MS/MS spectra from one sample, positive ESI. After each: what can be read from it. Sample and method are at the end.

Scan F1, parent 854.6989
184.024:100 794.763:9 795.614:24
Ion formula probably C50H97NO7P+. A better scan would help confirm this. Retention 1449 s.

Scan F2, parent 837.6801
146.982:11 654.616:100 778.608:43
Probably SM 42:1;O2, C47H95N2O6P, as [M+Na]+. Estimated probability 0.83. Retention 1454 s.
Annotated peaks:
m/z 146.982 C2H5NaO4P+
m/z 778.608 C44H86NNaO6P+ loss of C3H9N

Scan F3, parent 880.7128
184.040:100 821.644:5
Ion formula probably C52H99NO7P+. A better scan would help confirm this. Estimated probability 0.73. Retention 1459 s.
Annotated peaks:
m/z 184.040 C11H6NO2+
m/z 821.644 C49H90O7P+ loss of C3H9N

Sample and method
Sample origin: Homo sapiens
Acquired on: LTQ Velos ETD
This injection: material: blood plasma; clinical group: undiagnosed disease network participant (proband or relative); method: LC-MS/MS lipidomics, positive mode
Study: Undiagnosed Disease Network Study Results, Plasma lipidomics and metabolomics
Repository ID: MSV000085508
